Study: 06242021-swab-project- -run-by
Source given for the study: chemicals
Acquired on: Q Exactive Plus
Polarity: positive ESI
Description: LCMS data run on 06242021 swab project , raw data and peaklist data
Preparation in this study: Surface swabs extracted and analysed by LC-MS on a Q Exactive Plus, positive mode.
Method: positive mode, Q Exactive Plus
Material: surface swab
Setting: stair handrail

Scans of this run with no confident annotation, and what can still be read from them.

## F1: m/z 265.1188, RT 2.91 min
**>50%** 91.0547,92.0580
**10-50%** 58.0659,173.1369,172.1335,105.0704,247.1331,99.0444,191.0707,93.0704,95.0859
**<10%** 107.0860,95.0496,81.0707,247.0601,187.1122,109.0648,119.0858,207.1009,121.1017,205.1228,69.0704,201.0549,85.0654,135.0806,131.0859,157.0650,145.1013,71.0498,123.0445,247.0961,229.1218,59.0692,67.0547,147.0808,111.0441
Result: C13H17N2O4+; most likely C13H16N2O4 as [M+H]+. No structure assigned.
Fragment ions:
- 58.0659 C3H8N+
- 67.0547 C5H7+ (C8H10N2O4 lost)
- 69.0704 C5H9+ (C8H8N2O4 lost)
- 71.0498 C4H7O+ (C9H10N2O3 lost)
- 81.0707 C6H9+ (C7H8N2O4 lost)
- 85.0654 C5H9O+ (C8H8N2O3 lost)
- 91.0547 C7H7+ (C6H10N2O4 lost)
- 93.0704 C7H9+ (C6H8N2O4 lost)
- 95.0496 C6H7O+ (C7H10N2O3 lost)
- 95.0859 C7H11+ (C6H6N2O4 lost)
- 99.0444 C5H7O2+ (C8H10N2O2 lost)
- 105.0704 C8H9+ (C5H8N2O4 lost)
- 107.0860 C8H11+ (C5H6N2O4 lost)
- 109.0648 C7H9O+ (C6H8N2O3 lost)
- 111.0441 C6H7O2+ (C7H10N2O2 lost)
- 119.0858 C9H11+ (C4H6N2O4 lost)
- 121.1017 C9H13+ (C4H4N2O4 lost)
- 123.0445 C7H7O2+ (C6H10N2O2 lost)
- 131.0859 C10H11+ (C3H6N2O4 lost)
- 135.0806 C9H11O+ (C4H6N2O3 lost)
- 145.1013 C11H13+ (C2H4N2O4 lost)
- 147.0808 C10H11O+ (C3H6N2O3 lost)
- 157.0650 C11H9O+ (C2H8N2O3 lost)
- 191.0707 C11H11O3+ (C2H6N2O lost)
- 201.0549 C12H9O3+ (CH8N2O lost)
- 207.1009 C12H15O3+ (CH2N2O lost)

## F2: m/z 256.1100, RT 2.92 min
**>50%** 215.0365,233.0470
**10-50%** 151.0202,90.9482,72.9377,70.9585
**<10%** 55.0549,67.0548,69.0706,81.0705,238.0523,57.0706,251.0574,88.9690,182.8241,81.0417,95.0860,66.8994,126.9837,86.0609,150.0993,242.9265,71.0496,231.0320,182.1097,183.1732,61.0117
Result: Likely iron adduct ion: FeC10H25O2Na+.

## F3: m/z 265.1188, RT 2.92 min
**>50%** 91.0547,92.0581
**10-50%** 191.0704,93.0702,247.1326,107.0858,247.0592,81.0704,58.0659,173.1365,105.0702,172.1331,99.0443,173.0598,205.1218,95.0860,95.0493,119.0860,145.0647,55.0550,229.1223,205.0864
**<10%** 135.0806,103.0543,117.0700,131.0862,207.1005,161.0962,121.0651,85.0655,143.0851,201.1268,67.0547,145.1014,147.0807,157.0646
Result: C13H17N2O4+; most likely C13H16N2O4 as [M+H]+. No structure assigned.
Fragment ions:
- 55.0550 C4H7+
- 58.0659 C3H8N+
- 67.0547 C5H7+ (C8H10N2O4 lost)
- 81.0704 C6H9+ (C7H8N2O4 lost)
- 85.0655 C5H9O+ (C8H8N2O3 lost)
- 91.0547 C7H7+ (C6H10N2O4 lost)
- 93.0702 C7H9+ (C6H8N2O4 lost)
- 95.0493 C6H7O+ (C7H10N2O3 lost)
- 95.0860 C7H11+ (C6H6N2O4 lost)
- 99.0443 C5H7O2+ (C8H10N2O2 lost)
- 103.0543 C8H7+ (C5H10N2O4 lost)
- 105.0702 C8H9+ (C5H8N2O4 lost)
- 107.0858 C8H11+ (C5H6N2O4 lost)
- 117.0700 C9H9+ (C4H8N2O4 lost)
- 119.0860 C9H11+ (C4H6N2O4 lost)
- 121.0651 C8H9O+ (C5H8N2O3 lost)
- 131.0862 C10H11+ (C3H6N2O4 lost)
- 135.0806 C9H11O+ (C4H6N2O3 lost)
- 143.0851 C11H11+ (C2H6N2O4 lost)
- 145.0647 C10H9O+ (C3H8N2O3 lost)
- 145.1014 C11H13+ (C2H4N2O4 lost)
- 147.0807 C10H11O+ (C3H6N2O3 lost)
- 157.0646 C11H9O+ (C2H8N2O3 lost)
- 161.0962 C11H13O+ (C2H4N2O3 lost)
- 173.0598 C11H9O2+ (C2H8N2O2 lost)
- 191.0704 C11H11O3+ (C2H6N2O lost)
- 205.0864 C12H13O3+ (CH4N2O lost)

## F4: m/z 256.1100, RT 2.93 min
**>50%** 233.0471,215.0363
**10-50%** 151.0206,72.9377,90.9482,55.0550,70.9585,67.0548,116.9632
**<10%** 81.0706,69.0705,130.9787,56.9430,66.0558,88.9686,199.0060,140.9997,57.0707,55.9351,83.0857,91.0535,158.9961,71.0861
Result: Likely iron adduct ion: FeC10H25O2Na+.

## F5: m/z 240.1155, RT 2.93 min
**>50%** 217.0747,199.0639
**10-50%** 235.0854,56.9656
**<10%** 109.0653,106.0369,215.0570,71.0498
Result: Likely metal adduct ion.

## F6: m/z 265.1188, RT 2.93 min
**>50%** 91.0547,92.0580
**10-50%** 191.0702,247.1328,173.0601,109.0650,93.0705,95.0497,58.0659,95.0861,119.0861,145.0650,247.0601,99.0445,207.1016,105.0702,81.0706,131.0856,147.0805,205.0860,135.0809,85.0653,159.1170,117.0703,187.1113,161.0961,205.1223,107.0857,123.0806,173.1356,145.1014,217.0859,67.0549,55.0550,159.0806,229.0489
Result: C13H17N2O4+; most likely C13H16N2O4 as [M+H]+. No structure assigned.
Fragment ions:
- 55.0550 C4H7+
- 58.0659 C3H8N+
- 67.0549 C5H7+ (C8H10N2O4 lost)
- 81.0706 C6H9+ (C7H8N2O4 lost)
- 85.0653 C5H9O+ (C8H8N2O3 lost)
- 91.0547 C7H7+ (C6H10N2O4 lost)
- 93.0705 C7H9+ (C6H8N2O4 lost)
- 95.0497 C6H7O+ (C7H10N2O3 lost)
- 95.0861 C7H11+ (C6H6N2O4 lost)
- 99.0445 C5H7O2+ (C8H10N2O2 lost)
- 105.0702 C8H9+ (C5H8N2O4 lost)
- 107.0857 C8H11+ (C5H6N2O4 lost)
- 109.0650 C7H9O+ (C6H8N2O3 lost)
- 117.0703 C9H9+ (C4H8N2O4 lost)
- 119.0861 C9H11+ (C4H6N2O4 lost)
- 123.0806 C8H11O+ (C5H6N2O3 lost)
- 131.0856 C10H11+ (C3H6N2O4 lost)
- 135.0809 C9H11O+ (C4H6N2O3 lost)
- 145.0650 C10H9O+ (C3H8N2O3 lost)
- 145.1014 C11H13+ (C2H4N2O4 lost)
- 147.0805 C10H11O+ (C3H6N2O3 lost)
- 159.0806 C11H11O+ (C2H6N2O3 lost)
- 159.1170 C12H15+ (CH2N2O4 lost)
- 161.0961 C11H13O+ (C2H4N2O3 lost)
- 173.0601 C11H9O2+ (C2H8N2O2 lost)
- 191.0702 C11H11O3+ (C2H6N2O lost)
- 205.0860 C12H13O3+ (CH4N2O lost)
- 207.1016 C12H15O3+ (CH2N2O lost)

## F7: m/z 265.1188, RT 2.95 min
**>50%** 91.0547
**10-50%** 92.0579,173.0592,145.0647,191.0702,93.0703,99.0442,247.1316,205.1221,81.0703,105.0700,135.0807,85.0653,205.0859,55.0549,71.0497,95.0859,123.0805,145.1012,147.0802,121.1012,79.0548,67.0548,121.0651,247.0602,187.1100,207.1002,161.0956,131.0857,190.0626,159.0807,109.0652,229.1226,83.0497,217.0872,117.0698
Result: Ion formula probably C13H17N2O4+.
Fragment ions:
- 55.0549 C4H7+
- 67.0548 C5H7+ (C8H10N2O4 lost)
- 71.0497 C4H7O+ (C9H10N2O3 lost)
- 79.0548 C6H7+ (C7H10N2O4 lost)
- 81.0703 C6H9+ (C7H8N2O4 lost)
- 83.0497 C5H7O+ (C8H10N2O3 lost)
- 85.0653 C5H9O+ (C8H8N2O3 lost)
- 91.0547 C7H7+ (C6H10N2O4 lost)
- 93.0703 C7H9+ (C6H8N2O4 lost)
- 95.0859 C7H11+ (C6H6N2O4 lost)
- 99.0442 C5H7O2+ (C8H10N2O2 lost)
- 105.0700 C8H9+ (C5H8N2O4 lost)
- 109.0652 C7H9O+ (C6H8N2O3 lost)
- 117.0698 C9H9+ (C4H8N2O4 lost)
- 121.0651 C8H9O+ (C5H8N2O3 lost)
- 121.1012 C9H13+ (C4H4N2O4 lost)
- 123.0805 C8H11O+ (C5H6N2O3 lost)
- 131.0857 C10H11+ (C3H6N2O4 lost)
- 135.0807 C9H11O+ (C4H6N2O3 lost)
- 145.0647 C10H9O+ (C3H8N2O3 lost)
- 145.1012 C11H13+ (C2H4N2O4 lost)
- 147.0802 C10H11O+ (C3H6N2O3 lost)
- 159.0807 C11H11O+ (C2H6N2O3 lost)
- 161.0956 C11H13O+ (C2H4N2O3 lost)
- 173.0592 C11H9O2+ (C2H8N2O2 lost)
- 190.0626 C11H10O3+•
- 191.0702 C11H11O3+ (C2H6N2O lost)
- 205.0859 C12H13O3+ (CH4N2O lost)

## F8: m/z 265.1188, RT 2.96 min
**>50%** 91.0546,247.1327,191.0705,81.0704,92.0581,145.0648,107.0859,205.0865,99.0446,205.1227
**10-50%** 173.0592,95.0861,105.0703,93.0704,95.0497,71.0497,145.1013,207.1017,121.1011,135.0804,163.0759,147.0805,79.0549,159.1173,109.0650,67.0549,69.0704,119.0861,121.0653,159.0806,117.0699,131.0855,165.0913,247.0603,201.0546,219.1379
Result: Ion formula C13H17N2O4+; adduct and structure open. A better scan would help confirm this.
Fragment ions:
- 67.0549 C5H7+ (C8H10N2O4 lost)
- 69.0704 C5H9+ (C8H8N2O4 lost)
- 71.0497 C4H7O+ (C9H10N2O3 lost)
- 79.0549 C6H7+ (C7H10N2O4 lost)
- 81.0704 C6H9+ (C7H8N2O4 lost)
- 91.0546 C7H7+ (C6H10N2O4 lost)
- 93.0704 C7H9+ (C6H8N2O4 lost)
- 95.0497 C6H7O+ (C7H10N2O3 lost)
- 95.0861 C7H11+ (C6H6N2O4 lost)
- 99.0446 C5H7O2+ (C8H10N2O2 lost)
- 105.0703 C8H9+ (C5H8N2O4 lost)
- 107.0859 C8H11+ (C5H6N2O4 lost)
- 109.0650 C7H9O+ (C6H8N2O3 lost)
- 117.0699 C9H9+ (C4H8N2O4 lost)
- 119.0861 C9H11+ (C4H6N2O4 lost)
- 121.0653 C8H9O+ (C5H8N2O3 lost)
- 121.1011 C9H13+ (C4H4N2O4 lost)
- 131.0855 C10H11+ (C3H6N2O4 lost)
- 135.0804 C9H11O+ (C4H6N2O3 lost)
- 145.0648 C10H9O+ (C3H8N2O3 lost)
- 145.1013 C11H13+ (C2H4N2O4 lost)
- 147.0805 C10H11O+ (C3H6N2O3 lost)
- 159.0806 C11H11O+ (C2H6N2O3 lost)
- 159.1173 C12H15+ (CH2N2O4 lost)
- 163.0759 C10H11O2+ (C3H6N2O2 lost)
- 165.0913 C10H13O2+ (C3H4N2O2 lost)
- 173.0592 C11H9O2+ (C2H8N2O2 lost)
- 191.0705 C11H11O3+ (C2H6N2O lost)
- 201.0546 C12H9O3+ (CH8N2O lost)
- 205.0865 C12H13O3+ (CH4N2O lost)
- 207.1017 C12H15O3+ (CH2N2O lost)

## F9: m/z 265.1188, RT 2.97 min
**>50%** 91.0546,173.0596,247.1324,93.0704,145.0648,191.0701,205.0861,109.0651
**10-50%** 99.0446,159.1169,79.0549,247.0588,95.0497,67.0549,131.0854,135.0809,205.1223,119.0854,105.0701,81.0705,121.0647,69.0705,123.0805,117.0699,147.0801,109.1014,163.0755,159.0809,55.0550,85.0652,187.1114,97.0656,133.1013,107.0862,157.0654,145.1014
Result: Ion formula probably C13H17N2O4+.
Fragment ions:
- 55.0550 C4H7+
- 67.0549 C5H7+ (C8H10N2O4 lost)
- 69.0705 C5H9+ (C8H8N2O4 lost)
- 79.0549 C6H7+ (C7H10N2O4 lost)
- 81.0705 C6H9+ (C7H8N2O4 lost)
- 85.0652 C5H9O+ (C8H8N2O3 lost)
- 91.0546 C7H7+ (C6H10N2O4 lost)
- 93.0704 C7H9+ (C6H8N2O4 lost)
- 95.0497 C6H7O+ (C7H10N2O3 lost)
- 97.0656 C6H9O+ (C7H8N2O3 lost)
- 99.0446 C5H7O2+ (C8H10N2O2 lost)
- 105.0701 C8H9+ (C5H8N2O4 lost)
- 107.0862 C8H11+ (C5H6N2O4 lost)
- 109.0651 C7H9O+ (C6H8N2O3 lost)
- 109.1014 C8H13+ (C5H4N2O4 lost)
- 117.0699 C9H9+ (C4H8N2O4 lost)
- 119.0854 C9H11+ (C4H6N2O4 lost)
- 121.0647 C8H9O+ (C5H8N2O3 lost)
- 123.0805 C8H11O+ (C5H6N2O3 lost)
- 131.0854 C10H11+ (C3H6N2O4 lost)
- 133.1013 C10H13+ (C3H4N2O4 lost)
- 135.0809 C9H11O+ (C4H6N2O3 lost)
- 145.0648 C10H9O+ (C3H8N2O3 lost)
- 145.1014 C11H13+ (C2H4N2O4 lost)
- 147.0801 C10H11O+ (C3H6N2O3 lost)
- 157.0654 C11H9O+ (C2H8N2O3 lost)
- 159.0809 C11H11O+ (C2H6N2O3 lost)
- 159.1169 C12H15+ (CH2N2O4 lost)
- 163.0755 C10H11O2+ (C3H6N2O2 lost)
- 173.0596 C11H9O2+ (C2H8N2O2 lost)
- 191.0701 C11H11O3+ (C2H6N2O lost)
- 205.0861 C12H13O3+ (CH4N2O lost)

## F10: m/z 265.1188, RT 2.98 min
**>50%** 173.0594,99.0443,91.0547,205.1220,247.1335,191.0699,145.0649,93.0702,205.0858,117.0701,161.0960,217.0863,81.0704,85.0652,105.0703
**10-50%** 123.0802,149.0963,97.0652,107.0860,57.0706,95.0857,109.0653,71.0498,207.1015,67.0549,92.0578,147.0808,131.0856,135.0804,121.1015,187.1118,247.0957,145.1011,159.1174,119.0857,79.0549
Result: Ion formula probably C13H17N2O4+.
Fragment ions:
- 57.0706 C4H9+
- 67.0549 C5H7+ (C8H10N2O4 lost)
- 71.0498 C4H7O+ (C9H10N2O3 lost)
- 79.0549 C6H7+ (C7H10N2O4 lost)
- 81.0704 C6H9+ (C7H8N2O4 lost)
- 85.0652 C5H9O+ (C8H8N2O3 lost)
- 91.0547 C7H7+ (C6H10N2O4 lost)
- 93.0702 C7H9+ (C6H8N2O4 lost)
- 95.0857 C7H11+ (C6H6N2O4 lost)
- 97.0652 C6H9O+ (C7H8N2O3 lost)
- 99.0443 C5H7O2+ (C8H10N2O2 lost)
- 105.0703 C8H9+ (C5H8N2O4 lost)
- 107.0860 C8H11+ (C5H6N2O4 lost)
- 109.0653 C7H9O+ (C6H8N2O3 lost)
- 117.0701 C9H9+ (C4H8N2O4 lost)
- 119.0857 C9H11+ (C4H6N2O4 lost)
- 121.1015 C9H13+ (C4H4N2O4 lost)
- 123.0802 C8H11O+ (C5H6N2O3 lost)
- 131.0856 C10H11+ (C3H6N2O4 lost)
- 135.0804 C9H11O+ (C4H6N2O3 lost)
- 145.0649 C10H9O+ (C3H8N2O3 lost)
- 145.1011 C11H13+ (C2H4N2O4 lost)
- 147.0808 C10H11O+ (C3H6N2O3 lost)
- 149.0963 C10H13O+ (C3H4N2O3 lost)
- 159.1174 C12H15+ (CH2N2O4 lost)
- 161.0960 C11H13O+ (C2H4N2O3 lost)
- 173.0594 C11H9O2+ (C2H8N2O2 lost)
- 191.0699 C11H11O3+ (C2H6N2O lost)
- 205.0858 C12H13O3+ (CH4N2O lost)
- 207.1015 C12H15O3+ (CH2N2O lost)

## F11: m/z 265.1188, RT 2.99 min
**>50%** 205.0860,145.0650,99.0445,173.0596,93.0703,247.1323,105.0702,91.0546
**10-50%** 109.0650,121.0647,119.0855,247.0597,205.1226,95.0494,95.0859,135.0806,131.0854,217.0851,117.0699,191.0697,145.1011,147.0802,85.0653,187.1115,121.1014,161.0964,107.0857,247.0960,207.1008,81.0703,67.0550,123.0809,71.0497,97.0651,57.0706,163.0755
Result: Ion formula probably C13H17N2O4+.
Fragment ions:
- 57.0706 C4H9+
- 67.0550 C5H7+ (C8H10N2O4 lost)
- 71.0497 C4H7O+ (C9H10N2O3 lost)
- 81.0703 C6H9+ (C7H8N2O4 lost)
- 85.0653 C5H9O+ (C8H8N2O3 lost)
- 91.0546 C7H7+ (C6H10N2O4 lost)
- 93.0703 C7H9+ (C6H8N2O4 lost)
- 95.0494 C6H7O+ (C7H10N2O3 lost)
- 95.0859 C7H11+ (C6H6N2O4 lost)
- 97.0651 C6H9O+ (C7H8N2O3 lost)
- 99.0445 C5H7O2+ (C8H10N2O2 lost)
- 105.0702 C8H9+ (C5H8N2O4 lost)
- 107.0857 C8H11+ (C5H6N2O4 lost)
- 109.0650 C7H9O+ (C6H8N2O3 lost)
- 117.0699 C9H9+ (C4H8N2O4 lost)
- 119.0855 C9H11+ (C4H6N2O4 lost)
- 121.0647 C8H9O+ (C5H8N2O3 lost)
- 121.1014 C9H13+ (C4H4N2O4 lost)
- 123.0809 C8H11O+ (C5H6N2O3 lost)
- 131.0854 C10H11+ (C3H6N2O4 lost)
- 135.0806 C9H11O+ (C4H6N2O3 lost)
- 145.0650 C10H9O+ (C3H8N2O3 lost)
- 145.1011 C11H13+ (C2H4N2O4 lost)
- 147.0802 C10H11O+ (C3H6N2O3 lost)
- 161.0964 C11H13O+ (C2H4N2O3 lost)
- 163.0755 C10H11O2+ (C3H6N2O2 lost)
- 173.0596 C11H9O2+ (C2H8N2O2 lost)
- 191.0697 C11H11O3+ (C2H6N2O lost)
- 205.0860 C12H13O3+ (CH4N2O lost)
- 207.1008 C12H15O3+ (CH2N2O lost)

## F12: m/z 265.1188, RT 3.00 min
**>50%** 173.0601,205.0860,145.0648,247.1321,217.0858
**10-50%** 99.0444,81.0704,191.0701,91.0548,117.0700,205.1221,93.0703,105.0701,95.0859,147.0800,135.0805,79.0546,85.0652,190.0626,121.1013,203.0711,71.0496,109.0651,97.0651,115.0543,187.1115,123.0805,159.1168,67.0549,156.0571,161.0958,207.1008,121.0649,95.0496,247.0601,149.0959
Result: Ion formula probably C13H17N2O4+.
Fragment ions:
- 67.0549 C5H7+ (C8H10N2O4 lost)
- 71.0496 C4H7O+ (C9H10N2O3 lost)
- 79.0546 C6H7+ (C7H10N2O4 lost)
- 81.0704 C6H9+ (C7H8N2O4 lost)
- 85.0652 C5H9O+ (C8H8N2O3 lost)
- 91.0548 C7H7+ (C6H10N2O4 lost)
- 93.0703 C7H9+ (C6H8N2O4 lost)
- 95.0496 C6H7O+ (C7H10N2O3 lost)
- 95.0859 C7H11+ (C6H6N2O4 lost)
- 97.0651 C6H9O+ (C7H8N2O3 lost)
- 99.0444 C5H7O2+ (C8H10N2O2 lost)
- 105.0701 C8H9+ (C5H8N2O4 lost)
- 109.0651 C7H9O+ (C6H8N2O3 lost)
- 115.0543 C9H7+ (C4H10N2O4 lost)
- 117.0700 C9H9+ (C4H8N2O4 lost)
- 121.0649 C8H9O+ (C5H8N2O3 lost)
- 121.1013 C9H13+ (C4H4N2O4 lost)
- 123.0805 C8H11O+ (C5H6N2O3 lost)
- 135.0805 C9H11O+ (C4H6N2O3 lost)
- 145.0648 C10H9O+ (C3H8N2O3 lost)
- 147.0800 C10H11O+ (C3H6N2O3 lost)
- 149.0959 C10H13O+ (C3H4N2O3 lost)
- 156.0571 C11H8O+•
- 159.1168 C12H15+ (CH2N2O4 lost)
- 161.0958 C11H13O+ (C2H4N2O3 lost)
- 173.0601 C11H9O2+ (C2H8N2O2 lost)
- 190.0626 C11H10O3+•
- 191.0701 C11H11O3+ (C2H6N2O lost)
- 203.0711 C12H11O3+ (CH6N2O lost)
- 205.0860 C12H13O3+ (CH4N2O lost)
- 207.1008 C12H15O3+ (CH2N2O lost)

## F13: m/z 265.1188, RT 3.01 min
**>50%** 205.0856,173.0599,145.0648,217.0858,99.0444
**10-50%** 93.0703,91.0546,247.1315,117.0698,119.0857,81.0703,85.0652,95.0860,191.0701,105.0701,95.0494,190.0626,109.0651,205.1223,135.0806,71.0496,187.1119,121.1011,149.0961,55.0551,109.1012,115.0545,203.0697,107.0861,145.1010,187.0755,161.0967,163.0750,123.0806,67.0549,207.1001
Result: Ion formula probably C13H17N2O4+.
Fragment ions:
- 55.0551 C4H7+
- 67.0549 C5H7+ (C8H10N2O4 lost)
- 71.0496 C4H7O+ (C9H10N2O3 lost)
- 81.0703 C6H9+ (C7H8N2O4 lost)
- 85.0652 C5H9O+ (C8H8N2O3 lost)
- 91.0546 C7H7+ (C6H10N2O4 lost)
- 93.0703 C7H9+ (C6H8N2O4 lost)
- 95.0494 C6H7O+ (C7H10N2O3 lost)
- 95.0860 C7H11+ (C6H6N2O4 lost)
- 99.0444 C5H7O2+ (C8H10N2O2 lost)
- 105.0701 C8H9+ (C5H8N2O4 lost)
- 107.0861 C8H11+ (C5H6N2O4 lost)
- 109.0651 C7H9O+ (C6H8N2O3 lost)
- 109.1012 C8H13+ (C5H4N2O4 lost)
- 115.0545 C9H7+ (C4H10N2O4 lost)
- 117.0698 C9H9+ (C4H8N2O4 lost)
- 119.0857 C9H11+ (C4H6N2O4 lost)
- 121.1011 C9H13+ (C4H4N2O4 lost)
- 123.0806 C8H11O+ (C5H6N2O3 lost)
- 135.0806 C9H11O+ (C4H6N2O3 lost)
- 145.0648 C10H9O+ (C3H8N2O3 lost)
- 145.1010 C11H13+ (C2H4N2O4 lost)
- 149.0961 C10H13O+ (C3H4N2O3 lost)
- 161.0967 C11H13O+ (C2H4N2O3 lost)
- 163.0750 C10H11O2+ (C3H6N2O2 lost)
- 173.0599 C11H9O2+ (C2H8N2O2 lost)
- 187.0755 C12H11O2+ (CH6N2O2 lost)
- 190.0626 C11H10O3+•
- 191.0701 C11H11O3+ (C2H6N2O lost)
- 203.0697 C12H11O3+ (CH6N2O lost)
- 205.0856 C12H13O3+ (CH4N2O lost)

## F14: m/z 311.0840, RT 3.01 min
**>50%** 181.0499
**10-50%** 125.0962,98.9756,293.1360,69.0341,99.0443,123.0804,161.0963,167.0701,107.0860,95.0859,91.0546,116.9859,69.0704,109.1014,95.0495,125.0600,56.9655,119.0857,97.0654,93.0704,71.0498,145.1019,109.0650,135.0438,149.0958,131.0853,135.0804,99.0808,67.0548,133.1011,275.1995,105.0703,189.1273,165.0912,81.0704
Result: Fragments with one fitting formula: 131.0853 C10H11+, 125.0600 C7H9O2+, 119.0857 C9H11+, 109.1014 C8H13+, 109.0650 C7H9O+, 107.0860 C8H11+, 105.0703 C8H9+, 99.0808 C6H11O+, 99.0443 C5H7O2+, 95.0859 C7H11+, 95.0495 C6H7O+, 93.0704 C7H9+, 91.0546 C7H7+, 81.0704 C6H9+. Often a marker: 91.0546 (benzyl or tropylium); isomers are possible. No formula scored well. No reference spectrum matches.

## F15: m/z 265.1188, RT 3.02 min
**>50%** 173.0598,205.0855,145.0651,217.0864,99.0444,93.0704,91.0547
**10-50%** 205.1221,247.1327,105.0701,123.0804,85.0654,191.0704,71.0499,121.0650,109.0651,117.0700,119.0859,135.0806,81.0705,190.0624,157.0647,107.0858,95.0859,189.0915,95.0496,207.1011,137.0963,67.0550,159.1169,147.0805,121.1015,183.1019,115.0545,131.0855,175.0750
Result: Ion formula probably C13H17N2O4+.
Fragment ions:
- 67.0550 C5H7+ (C8H10N2O4 lost)
- 71.0499 C4H7O+ (C9H10N2O3 lost)
- 81.0705 C6H9+ (C7H8N2O4 lost)
- 85.0654 C5H9O+ (C8H8N2O3 lost)
- 91.0547 C7H7+ (C6H10N2O4 lost)
- 93.0704 C7H9+ (C6H8N2O4 lost)
- 95.0496 C6H7O+ (C7H10N2O3 lost)
- 95.0859 C7H11+ (C6H6N2O4 lost)
- 99.0444 C5H7O2+ (C8H10N2O2 lost)
- 105.0701 C8H9+ (C5H8N2O4 lost)
- 107.0858 C8H11+ (C5H6N2O4 lost)
- 109.0651 C7H9O+ (C6H8N2O3 lost)
- 115.0545 C9H7+ (C4H10N2O4 lost)
- 117.0700 C9H9+ (C4H8N2O4 lost)
- 119.0859 C9H11+ (C4H6N2O4 lost)
- 121.0650 C8H9O+ (C5H8N2O3 lost)
- 121.1015 C9H13+ (C4H4N2O4 lost)
- 123.0804 C8H11O+ (C5H6N2O3 lost)
- 131.0855 C10H11+ (C3H6N2O4 lost)
- 135.0806 C9H11O+ (C4H6N2O3 lost)
- 137.0963 C9H13O+ (C4H4N2O3 lost)
- 145.0651 C10H9O+ (C3H8N2O3 lost)
- 147.0805 C10H11O+ (C3H6N2O3 lost)
- 157.0647 C11H9O+ (C2H8N2O3 lost)
- 159.1169 C12H15+ (CH2N2O4 lost)
- 173.0598 C11H9O2+ (C2H8N2O2 lost)
- 175.0750 C11H11O2+ (C2H6N2O2 lost)
- 183.1019 C10H15O3+ (C3H2N2O lost)
- 189.0915 C12H13O2+ (CH4N2O2 lost)
- 190.0624 C11H10O3+•
- 191.0704 C11H11O3+ (C2H6N2O lost)
- 205.0855 C12H13O3+ (CH4N2O lost)
- 207.1011 C12H15O3+ (CH2N2O lost)

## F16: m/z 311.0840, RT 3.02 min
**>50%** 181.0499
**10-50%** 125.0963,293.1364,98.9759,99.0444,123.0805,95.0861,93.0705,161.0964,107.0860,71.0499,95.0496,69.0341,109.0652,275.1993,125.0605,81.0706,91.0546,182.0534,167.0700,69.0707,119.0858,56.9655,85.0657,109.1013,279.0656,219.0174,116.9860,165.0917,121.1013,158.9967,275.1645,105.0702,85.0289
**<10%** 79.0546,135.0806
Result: Fragments with one fitting formula: 119.0858 C9H11+, 109.1013 C8H13+, 109.0652 C7H9O+, 107.0860 C8H11+, 105.0702 C8H9+, 99.0444 C5H7O2+, 95.0861 C7H11+, 95.0496 C6H7O+, 91.0546 C7H7+, 85.0289 C4H5O2+, 79.0546 C6H7+. No formula scored well. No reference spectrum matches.
